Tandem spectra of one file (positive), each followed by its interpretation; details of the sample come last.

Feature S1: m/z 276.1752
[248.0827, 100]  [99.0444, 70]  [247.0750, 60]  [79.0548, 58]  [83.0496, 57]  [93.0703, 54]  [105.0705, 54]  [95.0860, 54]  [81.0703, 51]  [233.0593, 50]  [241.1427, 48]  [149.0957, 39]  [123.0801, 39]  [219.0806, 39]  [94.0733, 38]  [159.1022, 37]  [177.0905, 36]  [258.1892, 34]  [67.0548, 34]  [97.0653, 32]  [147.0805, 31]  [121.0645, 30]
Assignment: Best ion formula, uncertain: C20H22N+. This spectrum alone may not be enough to confirm it. Observed at 3.5 min.

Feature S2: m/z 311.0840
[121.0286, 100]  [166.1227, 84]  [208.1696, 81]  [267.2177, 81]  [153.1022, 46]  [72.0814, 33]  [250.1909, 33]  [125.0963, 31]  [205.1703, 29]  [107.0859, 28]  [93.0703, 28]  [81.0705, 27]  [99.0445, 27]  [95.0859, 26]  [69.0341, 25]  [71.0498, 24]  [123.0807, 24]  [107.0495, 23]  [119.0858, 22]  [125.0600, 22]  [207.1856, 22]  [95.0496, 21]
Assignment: By mass alone: 119.0858 C9H11+, 107.0859 C8H11+, 95.0859 C7H11+, 93.0703 C7H9+, 81.0705 C6H9+, 72.0814 C4H10N+, 71.0498 C4H7O+, 69.0341 C4H5O+. Observed at 3.5 min.

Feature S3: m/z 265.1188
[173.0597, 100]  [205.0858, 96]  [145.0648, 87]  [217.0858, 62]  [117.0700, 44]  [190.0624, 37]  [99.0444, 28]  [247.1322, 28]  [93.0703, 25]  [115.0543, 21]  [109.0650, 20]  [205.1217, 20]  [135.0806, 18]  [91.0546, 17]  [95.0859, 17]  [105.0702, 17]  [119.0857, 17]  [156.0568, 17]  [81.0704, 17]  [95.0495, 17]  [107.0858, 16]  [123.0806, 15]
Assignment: Best ion formula, uncertain: C13H17N2O4+. Observed at 3.5 min.
Peaks: 81.0704 C6H9+ | 91.0546 C7H7+ | 93.0703 C7H9+ | 95.0495 C6H7O+ | 95.0859 C7H11+ | 99.0444 C5H7O2+ | 105.0702 C8H9+ | 107.0858 C8H11+ | 109.0650 C7H9O+ | 115.0543 C9H7+ | 117.0700 C9H9+ | 119.0857 C9H11+ | 123.0806 C8H11O+ | 135.0806 C9H11O+ | 145.0648 C10H9O+ | 156.0568 C11H8O+• | 173.0597 C11H9O2+ (C2H8N2O2 lost) | 190.0624 C11H10O3+• | 205.0858 C12H13O3+ (CH4N2O lost)

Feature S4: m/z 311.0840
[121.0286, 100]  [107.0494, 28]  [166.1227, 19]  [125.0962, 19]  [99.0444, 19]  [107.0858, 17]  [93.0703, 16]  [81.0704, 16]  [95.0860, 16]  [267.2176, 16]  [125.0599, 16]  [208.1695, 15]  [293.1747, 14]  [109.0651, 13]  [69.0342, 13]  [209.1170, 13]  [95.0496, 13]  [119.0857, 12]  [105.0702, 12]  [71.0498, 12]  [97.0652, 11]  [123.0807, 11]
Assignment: By mass alone: 119.0857 C9H11+, 107.0858 C8H11+, 105.0702 C8H9+, 95.0860 C7H11+, 93.0703 C7H9+, 81.0704 C6H9+, 71.0498 C4H7O+, 69.0342 C4H5O+. Ranked ion formulas (unconfirmed): C18H16O3P+, score 0.44; C19H16ClO2+, score 0.15. Observed at 3.5 min.

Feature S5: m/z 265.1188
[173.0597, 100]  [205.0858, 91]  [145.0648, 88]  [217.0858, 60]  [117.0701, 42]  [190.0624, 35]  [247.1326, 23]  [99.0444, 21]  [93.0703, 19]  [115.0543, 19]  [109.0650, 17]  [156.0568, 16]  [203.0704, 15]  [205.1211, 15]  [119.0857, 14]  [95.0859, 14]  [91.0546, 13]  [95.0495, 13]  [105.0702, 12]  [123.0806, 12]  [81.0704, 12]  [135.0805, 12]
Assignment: Best ion formula, uncertain: C13H17N2O4+. Observed at 3.5 min.
Peaks: 81.0704 C6H9+ | 91.0546 C7H7+ | 93.0703 C7H9+ | 95.0495 C6H7O+ | 95.0859 C7H11+ | 99.0444 C5H7O2+ | 105.0702 C8H9+ | 109.0650 C7H9O+ | 115.0543 C9H7+ | 117.0701 C9H9+ | 119.0857 C9H11+ | 123.0806 C8H11O+ | 135.0805 C9H11O+ | 145.0648 C10H9O+ | 156.0568 C11H8O+• | 173.0597 C11H9O2+ (C2H8N2O2 lost) | 190.0624 C11H10O3+• | 203.0704 C12H11O3+ (CH6N2O lost) | 205.0858 C12H13O3+ (CH4N2O lost)

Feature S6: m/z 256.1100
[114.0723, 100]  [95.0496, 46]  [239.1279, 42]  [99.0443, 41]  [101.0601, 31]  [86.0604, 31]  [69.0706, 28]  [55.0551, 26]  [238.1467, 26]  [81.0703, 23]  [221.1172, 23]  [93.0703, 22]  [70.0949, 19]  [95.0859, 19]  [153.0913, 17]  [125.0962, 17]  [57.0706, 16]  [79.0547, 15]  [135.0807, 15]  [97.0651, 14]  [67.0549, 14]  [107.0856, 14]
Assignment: By mass alone: 107.0856 C8H11+, 95.0859 C7H11+, 93.0703 C7H9+, 86.0604 C4H8NO+, 81.0703 C6H9+, 79.0547 C6H7+, 69.0706 C5H9+, 67.0549 C5H7+, 57.0706 C4H9+, 55.0551 C4H7+. Observed at 3.5 min.

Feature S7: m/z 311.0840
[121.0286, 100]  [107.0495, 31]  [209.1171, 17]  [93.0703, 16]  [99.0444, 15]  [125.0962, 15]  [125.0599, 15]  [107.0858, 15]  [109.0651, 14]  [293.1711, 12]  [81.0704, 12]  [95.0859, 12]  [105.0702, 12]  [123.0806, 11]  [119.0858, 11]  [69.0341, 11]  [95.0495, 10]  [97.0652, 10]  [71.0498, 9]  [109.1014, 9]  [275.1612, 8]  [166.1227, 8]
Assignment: Ranked ion formulas (unconfirmed): C18H16O3P+, score 0.50; C19H16ClO2+, score 0.40. Top candidate: [M+H]+ of C18H15O3P. If C18H16O3P+: fragments: 119.0858 C9H11+, 107.0858 C8H11+, 105.0702 C8H9+, 93.0703 C7H9+, 81.0704 C6H9+. Observed at 3.5 min.

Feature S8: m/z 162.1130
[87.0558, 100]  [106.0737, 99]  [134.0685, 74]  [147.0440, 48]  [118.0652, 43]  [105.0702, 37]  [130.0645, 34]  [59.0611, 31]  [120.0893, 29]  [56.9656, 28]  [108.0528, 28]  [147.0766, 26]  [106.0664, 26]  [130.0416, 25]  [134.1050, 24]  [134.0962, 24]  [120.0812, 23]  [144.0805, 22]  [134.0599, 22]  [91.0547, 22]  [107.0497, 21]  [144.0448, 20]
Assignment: Composition C7H16NO3+; not identified further. Much of the strong signal is not assigned to this ion. Observed at 3.5 min.

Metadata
Source given for the study: chemicals
Instrument: Q Exactive Plus
Preparation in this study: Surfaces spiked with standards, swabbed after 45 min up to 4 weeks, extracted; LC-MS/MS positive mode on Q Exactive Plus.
Material: phenylacetyl L-glutamine
Setting: Bench surface
Time: 10080 min
Dose: 50 uM
Data set: Swabbing Project Massive Documents data
